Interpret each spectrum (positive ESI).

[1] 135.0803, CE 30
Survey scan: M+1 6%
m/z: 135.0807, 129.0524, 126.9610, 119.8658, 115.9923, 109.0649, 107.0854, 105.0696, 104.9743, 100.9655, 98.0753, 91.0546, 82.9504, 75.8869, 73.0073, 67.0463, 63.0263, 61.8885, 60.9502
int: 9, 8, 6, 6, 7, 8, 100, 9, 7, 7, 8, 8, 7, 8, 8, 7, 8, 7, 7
ann: precursor, -, -, -, -, C7H9O+ loss of C2H2, C8H11+ loss of CO, C8H9+ loss of CH2O, -, -, -, C7H7+ loss of C2H4O, -, -, -, -, -, -, -
Assignment: Likely formula C9H10O ([M+H]+, ion C9H11O+). (p = 0.82). Observed at 12.1 min.
Candidates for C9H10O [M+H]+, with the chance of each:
- 2,4-Dimethylbenzaldehyde, Cc1ccc(C=O)c(C)c1, p=32%
- 3,4-Dimethylbenzaldehyde, Cc1ccc(C=O)cc1C, p=12%
- 1-cyclopropylidenehexa-3,5-dien-2-one, C=CC=CC(=O)C=C1CC1, p=6%
- something else, p=50%

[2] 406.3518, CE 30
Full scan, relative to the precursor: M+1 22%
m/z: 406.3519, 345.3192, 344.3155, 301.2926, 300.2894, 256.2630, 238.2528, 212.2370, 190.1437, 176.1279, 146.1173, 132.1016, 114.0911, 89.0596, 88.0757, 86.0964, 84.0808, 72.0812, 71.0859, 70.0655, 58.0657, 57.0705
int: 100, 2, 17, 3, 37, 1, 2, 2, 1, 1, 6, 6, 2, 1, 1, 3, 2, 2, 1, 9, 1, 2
ann: precursor, -, C20H42NO3+ loss of C2H6O2, -, C18H38NO2+, -, -, C14H30N+, -, -, C7H16NO2+, C6H14NO2+, C6H12NO+, -, C4H10NO+, C5H12N+, C5H10N+, C4H10N+, -, C4H8N+, -, C4H9+
Assignment: [M+H]+ of C22H47NO5; a weak lead is CCCCCCCCCCCCN(CCOCCO)CCOCCOCCO or something close to it. (p = 0.70). Observed at 12.1 min.
Candidates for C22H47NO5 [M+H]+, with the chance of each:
- CCCCCCCCCCCCN(CCOCCO)CCOCCOCCO, p=70%
- CCCCCCCCCCCCN(CCO)CCOCCOCCOCCO, p=3%
- something else, p=27%

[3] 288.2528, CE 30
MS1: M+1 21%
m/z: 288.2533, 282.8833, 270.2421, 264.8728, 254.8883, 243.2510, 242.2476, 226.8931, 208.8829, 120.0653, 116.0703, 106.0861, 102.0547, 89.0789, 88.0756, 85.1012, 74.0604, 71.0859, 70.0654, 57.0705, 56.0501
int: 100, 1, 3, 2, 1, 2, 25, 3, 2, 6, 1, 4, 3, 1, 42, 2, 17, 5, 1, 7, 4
ann: precursor, -, C16H32NO2+ loss of H2O, -, -, -, C15H32NO+ loss of CH2O2, -, -, C4H10NO3+, -, C4H12NO2+, C4H8NO2+, -, C4H10NO+, C6H13+, C3H8NO+, C5H11+, -, C4H9+, C3H6N+
Assignment: Likely formula C16H33NO3 ([M+H]+, ion C16H34NO3+). (p = 0.95). Observed at 12.1 min.
Candidates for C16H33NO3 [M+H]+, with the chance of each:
- 2-[dodecyl(2-hydroxyethyl)amino]acetic acid, CCCCCCCCCCCCN(CCO)CC(=O)O, p=25%
- something else, p=75%

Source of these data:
Instrument: Thermo Scientific Q Exactive Plus
Repository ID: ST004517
